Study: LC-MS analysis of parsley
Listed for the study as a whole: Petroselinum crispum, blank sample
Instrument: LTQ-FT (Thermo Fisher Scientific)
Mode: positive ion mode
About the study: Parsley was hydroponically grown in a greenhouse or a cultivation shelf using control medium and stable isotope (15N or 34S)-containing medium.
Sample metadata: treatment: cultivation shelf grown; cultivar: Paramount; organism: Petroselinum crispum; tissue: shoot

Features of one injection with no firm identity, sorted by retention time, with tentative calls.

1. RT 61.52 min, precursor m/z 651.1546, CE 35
Dominant (above 60% of base peak): 271.0967 [C16H15O4+], 519.1448 | Minor (5-25%): 433.1442, 565.2524 | Trace (below 5%): 403.1948, 475.0773, 632.3284, 633.2543
-> The ion is C29H31O17+. A better scan would help confirm this.

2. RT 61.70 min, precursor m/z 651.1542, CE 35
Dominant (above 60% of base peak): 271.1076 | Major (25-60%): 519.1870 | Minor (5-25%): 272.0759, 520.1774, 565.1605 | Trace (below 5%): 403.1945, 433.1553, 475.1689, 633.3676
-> The ion is C29H31O17+. A better scan would help confirm this. Much of the strong signal is not assigned to this ion.

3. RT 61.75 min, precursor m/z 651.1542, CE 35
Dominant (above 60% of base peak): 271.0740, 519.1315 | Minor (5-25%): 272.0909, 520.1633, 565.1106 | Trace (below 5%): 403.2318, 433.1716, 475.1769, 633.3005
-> The ion is C29H31O17+. A better scan would help confirm this.

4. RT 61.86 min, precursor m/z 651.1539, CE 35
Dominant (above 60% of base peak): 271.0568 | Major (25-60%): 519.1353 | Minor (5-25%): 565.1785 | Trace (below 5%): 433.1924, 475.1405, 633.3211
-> The ion is C29H31O17+. A better scan would help confirm this.

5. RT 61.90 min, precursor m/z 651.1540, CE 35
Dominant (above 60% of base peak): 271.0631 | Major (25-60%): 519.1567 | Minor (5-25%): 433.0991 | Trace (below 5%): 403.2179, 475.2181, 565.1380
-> The ion is C29H31O17+. A better scan would help confirm this. Much of the strong signal is not assigned to this ion.

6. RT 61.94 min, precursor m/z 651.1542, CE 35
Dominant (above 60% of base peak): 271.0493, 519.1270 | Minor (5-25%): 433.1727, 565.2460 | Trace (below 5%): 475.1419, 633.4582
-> The ion is C29H31O17+. A better scan would help confirm this. Much of the strong signal is not assigned to this ion.

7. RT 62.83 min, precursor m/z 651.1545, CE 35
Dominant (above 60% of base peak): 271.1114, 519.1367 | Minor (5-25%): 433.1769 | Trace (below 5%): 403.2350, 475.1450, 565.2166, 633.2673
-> Tentative formulas, best first: C21H37N2O17P2+, score 0.34; C23H32N4O16P+, score 0.24.

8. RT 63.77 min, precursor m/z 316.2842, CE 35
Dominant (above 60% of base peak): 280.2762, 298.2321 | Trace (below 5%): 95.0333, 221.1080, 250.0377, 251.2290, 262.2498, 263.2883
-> Ion formula probably C18H38NO3+. A better scan would help confirm this. Much of the strong signal is not assigned to this ion.

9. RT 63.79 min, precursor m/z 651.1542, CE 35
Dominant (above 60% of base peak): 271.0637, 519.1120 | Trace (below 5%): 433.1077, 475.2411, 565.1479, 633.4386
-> Ion formula probably C29H31O17+. This spectrum alone may not be enough to confirm it.

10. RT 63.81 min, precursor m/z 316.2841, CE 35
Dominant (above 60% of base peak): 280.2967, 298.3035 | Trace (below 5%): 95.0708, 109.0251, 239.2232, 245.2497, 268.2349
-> Ion formula probably C18H38NO3+. A better scan would help confirm this. Much of the strong signal is not assigned to this ion.

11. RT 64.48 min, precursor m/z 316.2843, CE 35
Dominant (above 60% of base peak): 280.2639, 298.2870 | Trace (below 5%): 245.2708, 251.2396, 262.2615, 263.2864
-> Ion formula probably C18H38NO3+. Much of the strong signal is not assigned to this ion.

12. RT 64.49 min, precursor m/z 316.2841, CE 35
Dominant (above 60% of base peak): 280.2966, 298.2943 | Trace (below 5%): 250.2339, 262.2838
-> Ion formula probably C18H38NO3+. A better scan would help confirm this. Much of the strong signal is not assigned to this ion.

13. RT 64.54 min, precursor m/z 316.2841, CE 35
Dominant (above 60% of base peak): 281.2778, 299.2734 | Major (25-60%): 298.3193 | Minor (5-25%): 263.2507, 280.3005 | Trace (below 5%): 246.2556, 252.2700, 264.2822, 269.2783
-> Ion formula probably C18H38NO3+. A better scan would help confirm this. Much of the strong signal is not assigned to this ion.

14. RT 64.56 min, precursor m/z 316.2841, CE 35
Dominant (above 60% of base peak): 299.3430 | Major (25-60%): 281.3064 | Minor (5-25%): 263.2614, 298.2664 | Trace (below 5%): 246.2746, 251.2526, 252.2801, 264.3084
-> Ion formula probably C18H38NO3+. A better scan would help confirm this. Much of the strong signal is not assigned to this ion.

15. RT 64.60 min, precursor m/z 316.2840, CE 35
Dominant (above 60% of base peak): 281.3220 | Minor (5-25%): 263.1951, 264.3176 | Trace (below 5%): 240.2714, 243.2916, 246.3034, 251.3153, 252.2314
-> Ion formula probably C18H38NO3+. A better scan would help confirm this. Much of the strong signal is not assigned to this ion.

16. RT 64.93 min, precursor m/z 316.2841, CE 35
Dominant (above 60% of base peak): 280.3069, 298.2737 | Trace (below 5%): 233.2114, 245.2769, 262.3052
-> Precursor loses H2O to 298.2737, HCl to 280.3069.
